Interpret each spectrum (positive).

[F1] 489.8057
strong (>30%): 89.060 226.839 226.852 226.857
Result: Likely inorganic or metal-containing ion. Collision energy 30.

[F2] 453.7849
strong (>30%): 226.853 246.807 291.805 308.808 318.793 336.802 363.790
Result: Likely inorganic or metal-containing ion. Collision energy 30.

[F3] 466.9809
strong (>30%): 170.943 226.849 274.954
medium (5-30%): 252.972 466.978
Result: Likely inorganic or metal-containing ion. Collision energy 30.

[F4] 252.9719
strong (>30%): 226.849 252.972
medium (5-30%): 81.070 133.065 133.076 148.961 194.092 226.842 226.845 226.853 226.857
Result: Likely inorganic or metal-containing ion. Collision energy 30.

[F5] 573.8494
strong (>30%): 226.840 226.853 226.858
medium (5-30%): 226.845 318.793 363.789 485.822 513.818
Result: Likely inorganic or metal-containing ion. Collision energy 30.

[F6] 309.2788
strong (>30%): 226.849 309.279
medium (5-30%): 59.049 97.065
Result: Best ion formula, uncertain: C20H37O2+. Collision energy 30.

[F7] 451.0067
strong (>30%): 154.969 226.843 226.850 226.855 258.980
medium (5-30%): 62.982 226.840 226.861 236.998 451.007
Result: Likely inorganic or metal-containing ion. Collision energy 30.

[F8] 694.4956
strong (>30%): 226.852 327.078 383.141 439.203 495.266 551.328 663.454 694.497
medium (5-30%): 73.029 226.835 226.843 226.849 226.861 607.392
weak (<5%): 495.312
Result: Ranked ion formulas (unconfirmed): C43H69NO4P+ 0.22. Mass differences fit CH5N to 663.454. Small ions: 73.029 C3H5O2+. Collision energy 30.

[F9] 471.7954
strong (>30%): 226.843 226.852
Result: Likely inorganic or metal-containing ion. Collision energy 30.

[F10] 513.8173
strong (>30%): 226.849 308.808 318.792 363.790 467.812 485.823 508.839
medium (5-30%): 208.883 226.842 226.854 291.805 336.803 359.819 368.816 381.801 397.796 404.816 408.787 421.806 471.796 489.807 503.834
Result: Likely inorganic or metal-containing ion. Collision energy 30.

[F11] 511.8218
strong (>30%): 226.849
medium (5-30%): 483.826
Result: Likely inorganic or metal-containing ion. This scan alone may not settle the call. Collision energy 30.

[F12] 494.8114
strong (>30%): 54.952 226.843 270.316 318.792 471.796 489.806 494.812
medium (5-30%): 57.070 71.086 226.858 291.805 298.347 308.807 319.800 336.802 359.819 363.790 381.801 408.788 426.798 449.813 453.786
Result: Likely inorganic or metal-containing ion. Collision energy 30.

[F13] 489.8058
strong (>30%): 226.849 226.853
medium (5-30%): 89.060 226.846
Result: Likely inorganic or metal-containing ion. Collision energy 30.

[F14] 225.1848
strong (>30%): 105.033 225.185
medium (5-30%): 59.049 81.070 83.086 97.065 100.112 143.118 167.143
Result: Composition C14H25O2+; not identified further. Collision energy 30.

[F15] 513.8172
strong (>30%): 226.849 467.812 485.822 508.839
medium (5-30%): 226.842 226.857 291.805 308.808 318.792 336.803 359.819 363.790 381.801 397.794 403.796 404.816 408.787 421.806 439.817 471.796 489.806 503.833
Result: Likely inorganic or metal-containing ion. Collision energy 30.

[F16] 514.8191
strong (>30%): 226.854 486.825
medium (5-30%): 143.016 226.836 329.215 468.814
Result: Mass differences fit CO to 486.825, CH2O2 to 468.814. Collision energy 30.
